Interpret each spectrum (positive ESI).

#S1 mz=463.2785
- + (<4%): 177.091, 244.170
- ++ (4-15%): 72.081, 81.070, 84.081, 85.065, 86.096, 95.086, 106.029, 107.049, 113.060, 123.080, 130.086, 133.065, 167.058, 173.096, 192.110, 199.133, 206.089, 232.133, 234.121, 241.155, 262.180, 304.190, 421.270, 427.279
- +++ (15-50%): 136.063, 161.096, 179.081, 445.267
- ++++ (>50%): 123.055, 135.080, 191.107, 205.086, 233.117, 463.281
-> Ion formula probably C25H39N2O6+. A better scan would help confirm this. Eluted at 4.5 min.

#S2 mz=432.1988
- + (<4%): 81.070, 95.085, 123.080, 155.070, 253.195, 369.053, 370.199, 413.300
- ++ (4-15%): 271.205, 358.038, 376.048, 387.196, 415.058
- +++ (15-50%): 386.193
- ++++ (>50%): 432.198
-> Losses from the precursor: CH2O2 to 386.193. Likely formula C21H31NO7 ([M+Na]+, ion C21H31NNaO7+). Another ion of the same compound would help confirm this. Eluted at 4.5 min.

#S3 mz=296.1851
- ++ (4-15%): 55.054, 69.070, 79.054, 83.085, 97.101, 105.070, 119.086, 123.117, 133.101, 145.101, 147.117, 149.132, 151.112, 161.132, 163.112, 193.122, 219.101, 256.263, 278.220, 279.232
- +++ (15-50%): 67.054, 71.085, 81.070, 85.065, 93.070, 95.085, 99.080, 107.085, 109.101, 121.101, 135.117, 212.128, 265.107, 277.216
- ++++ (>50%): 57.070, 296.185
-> Ion formula probably C16H26NO4+. Eluted at 4.8 min.

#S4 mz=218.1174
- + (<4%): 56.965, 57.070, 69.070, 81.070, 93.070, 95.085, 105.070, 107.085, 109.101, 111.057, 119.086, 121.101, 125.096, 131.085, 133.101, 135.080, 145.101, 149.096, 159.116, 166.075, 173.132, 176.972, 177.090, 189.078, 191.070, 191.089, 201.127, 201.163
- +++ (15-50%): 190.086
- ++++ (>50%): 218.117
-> Losses from the precursor: C2H4 to 190.086. Likely formula C13H15NO2 ([M+H]+, ion C13H16NO2+). Eluted at 4.8 min.

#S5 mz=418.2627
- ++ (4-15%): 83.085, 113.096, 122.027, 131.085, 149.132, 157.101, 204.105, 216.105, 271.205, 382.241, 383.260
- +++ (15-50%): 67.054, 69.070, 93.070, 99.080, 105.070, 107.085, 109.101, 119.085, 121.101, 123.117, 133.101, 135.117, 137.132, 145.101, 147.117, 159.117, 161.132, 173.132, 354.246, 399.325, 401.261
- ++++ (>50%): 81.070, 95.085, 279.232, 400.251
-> Losses from the precursor: 2 H2O to 382.241, CH2O2 + H2O to 354.246. Likely formula C21H39NO5S ([M+H]+, ion C21H40NO5S+). Eluted at 4.9 min.
Structure candidates for C21H39NO5S [M+H]+, most likely first: 0.12 CCCCCC(O)C(CC=CCCCCCCCC(=O)O)SCC(N)C(=O)O (in silico); 0.88 other

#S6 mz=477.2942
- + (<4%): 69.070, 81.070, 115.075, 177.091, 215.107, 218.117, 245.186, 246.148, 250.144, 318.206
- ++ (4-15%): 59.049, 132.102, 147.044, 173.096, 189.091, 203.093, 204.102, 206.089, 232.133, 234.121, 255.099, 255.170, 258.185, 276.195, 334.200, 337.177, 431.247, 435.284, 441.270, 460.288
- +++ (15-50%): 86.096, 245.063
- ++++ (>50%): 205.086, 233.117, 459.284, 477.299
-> Losses from the precursor: H2O to 459.284. Fragments with one fitting formula: 132.102 C6H14NO2+, 86.096 C5H12N+. Commonly read as 86.096 (leucine or isoleucine immonium), though other structures fit. Tentative formulas, best first: C26H41N2O6+ 0.57. The first would be C26H40N2O6 as [M+H]+. Eluted at 4.9 min.

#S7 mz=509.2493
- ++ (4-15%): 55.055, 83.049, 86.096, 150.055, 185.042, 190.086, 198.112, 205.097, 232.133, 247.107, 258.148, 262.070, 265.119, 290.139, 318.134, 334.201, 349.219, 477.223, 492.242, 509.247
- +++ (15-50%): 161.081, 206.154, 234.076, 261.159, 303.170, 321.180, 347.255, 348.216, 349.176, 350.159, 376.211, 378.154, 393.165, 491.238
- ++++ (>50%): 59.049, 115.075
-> Losses from the precursor: H2O to 491.238. Ion formula probably C25H37N2O9+. Eluted at 5.0 min.

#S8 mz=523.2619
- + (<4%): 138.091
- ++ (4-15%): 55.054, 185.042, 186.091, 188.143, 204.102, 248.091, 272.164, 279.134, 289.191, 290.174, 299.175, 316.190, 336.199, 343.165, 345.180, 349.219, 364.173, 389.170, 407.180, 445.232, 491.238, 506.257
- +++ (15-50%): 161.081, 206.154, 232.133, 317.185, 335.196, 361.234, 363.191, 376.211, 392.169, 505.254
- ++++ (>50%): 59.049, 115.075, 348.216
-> Fragments with one fitting formula: 161.081 C7H13O4+, 115.075 C6H11O2+, 59.049 C3H7O+, 55.054 C4H7+. Eluted at 5.0 min.

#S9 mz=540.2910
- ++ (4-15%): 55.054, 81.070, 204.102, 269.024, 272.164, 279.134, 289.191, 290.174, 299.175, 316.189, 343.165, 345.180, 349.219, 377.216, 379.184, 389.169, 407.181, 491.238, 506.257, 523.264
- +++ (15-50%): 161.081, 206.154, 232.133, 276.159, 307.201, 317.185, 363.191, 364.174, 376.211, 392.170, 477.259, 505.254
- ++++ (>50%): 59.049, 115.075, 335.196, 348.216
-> Losses from the precursor: H2O + NH3 to 505.254. Fragments with one fitting formula: 161.081 C7H13O4+, 115.075 C6H11O2+, 81.070 C6H9+, 59.049 C3H7O+, 55.054 C4H7+. Tentative formulas, best first: C26H42N3O9+ 0.81. The first would be C26H41N3O9 as [M+H]+. Eluted at 5.0 min.

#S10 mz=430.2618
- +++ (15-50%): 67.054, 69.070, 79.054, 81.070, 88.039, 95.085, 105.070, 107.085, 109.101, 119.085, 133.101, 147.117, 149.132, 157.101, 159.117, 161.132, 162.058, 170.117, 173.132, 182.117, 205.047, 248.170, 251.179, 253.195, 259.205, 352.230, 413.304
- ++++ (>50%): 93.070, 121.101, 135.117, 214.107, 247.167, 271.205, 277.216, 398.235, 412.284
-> Losses from the precursor: CH4O to 398.235. Fragments with one fitting formula: 159.117 C12H15+, 135.117 C10H15+, 133.101 C10H13+, 107.085 C8H11+, 95.085 C7H11+, 93.070 C7H9+, 81.070 C6H9+, 79.054 C6H7+. Eluted at 5.0 min.

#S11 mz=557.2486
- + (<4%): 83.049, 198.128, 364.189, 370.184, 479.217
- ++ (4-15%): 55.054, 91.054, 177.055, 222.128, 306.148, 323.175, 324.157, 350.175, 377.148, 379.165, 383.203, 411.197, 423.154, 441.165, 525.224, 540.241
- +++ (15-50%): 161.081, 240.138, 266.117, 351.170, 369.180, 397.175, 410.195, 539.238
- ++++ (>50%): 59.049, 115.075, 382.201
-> Losses from the precursor: H2O to 539.238. Ion formula probably C29H37N2O9+. Eluted at 5.1 min.

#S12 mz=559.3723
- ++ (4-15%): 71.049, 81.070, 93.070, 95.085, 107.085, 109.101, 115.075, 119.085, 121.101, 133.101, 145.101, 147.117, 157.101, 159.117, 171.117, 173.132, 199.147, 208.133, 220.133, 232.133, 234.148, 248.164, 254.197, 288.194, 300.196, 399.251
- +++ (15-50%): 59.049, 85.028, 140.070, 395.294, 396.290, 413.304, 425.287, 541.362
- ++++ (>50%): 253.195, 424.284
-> Losses from the precursor: H2O to 541.362. Fragments with one fitting formula: 159.117 C12H15+, 147.117 C11H15+, 140.070 C7H10NO2+, 115.075 C6H11O2+, 95.085 C7H11+, 85.028 C4H5O2+, 71.049 C4H7O+, 59.049 C3H7O+. Tentative formulas, best first: C32H51N2O6+ 0.70. Eluted at 5.1 min.

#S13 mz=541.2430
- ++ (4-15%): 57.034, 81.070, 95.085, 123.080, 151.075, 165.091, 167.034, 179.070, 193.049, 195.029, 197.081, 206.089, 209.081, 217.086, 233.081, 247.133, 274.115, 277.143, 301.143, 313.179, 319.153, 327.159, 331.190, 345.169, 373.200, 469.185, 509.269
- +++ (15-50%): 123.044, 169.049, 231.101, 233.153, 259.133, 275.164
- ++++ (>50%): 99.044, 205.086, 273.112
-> Fragments with one fitting formula: 169.049 C8H9O4+, 123.080 C8H11O+, 123.044 C7H7O2+, 99.044 C5H7O2+, 95.085 C7H11+, 81.070 C6H9+, 57.034 C3H5O+. Tentative formulas, best first: C30H37O9+ 0.83. Eluted at 5.2 min.

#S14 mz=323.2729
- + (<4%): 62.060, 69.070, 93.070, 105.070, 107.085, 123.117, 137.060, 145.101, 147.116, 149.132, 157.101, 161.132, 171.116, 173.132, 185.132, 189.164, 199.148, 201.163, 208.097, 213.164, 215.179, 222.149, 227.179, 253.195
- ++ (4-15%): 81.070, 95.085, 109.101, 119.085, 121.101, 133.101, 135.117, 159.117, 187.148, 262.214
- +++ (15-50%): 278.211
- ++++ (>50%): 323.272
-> Composition C24H35+; not identified further. Eluted at 5.3 min.

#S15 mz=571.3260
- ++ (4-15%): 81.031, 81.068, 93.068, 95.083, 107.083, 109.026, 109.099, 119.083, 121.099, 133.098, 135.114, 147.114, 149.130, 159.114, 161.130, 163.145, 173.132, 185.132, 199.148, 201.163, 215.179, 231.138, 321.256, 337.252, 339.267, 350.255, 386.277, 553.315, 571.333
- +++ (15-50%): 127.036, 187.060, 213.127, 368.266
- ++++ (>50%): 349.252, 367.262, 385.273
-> Ion formula probably C33H47O8+. Eluted at 5.3 min.

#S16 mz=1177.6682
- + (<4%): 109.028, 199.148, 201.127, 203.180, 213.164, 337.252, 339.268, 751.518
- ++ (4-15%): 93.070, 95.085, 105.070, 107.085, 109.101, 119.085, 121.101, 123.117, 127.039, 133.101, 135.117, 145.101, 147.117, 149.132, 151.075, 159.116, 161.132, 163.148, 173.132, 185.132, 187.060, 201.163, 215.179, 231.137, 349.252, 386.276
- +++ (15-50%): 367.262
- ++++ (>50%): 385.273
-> Fragments with one fitting formula: 149.132 C11H17+, 147.117 C11H15+, 135.117 C10H15+, 119.085 C9H11+, 109.101 C8H13+, 107.085 C8H11+, 95.085 C7H11+, 93.070 C7H9+. Eluted at 5.3 min.

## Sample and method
Organism: Alternaria
Acquired on: Q Exactive
This injection: extract: ethyl acetate; time: 3 weeks; material: fungal culture extract; method: C18 reverse phase, positive ESI, Q Exactive
Title: Chemical and Genetic Fungal Diversity
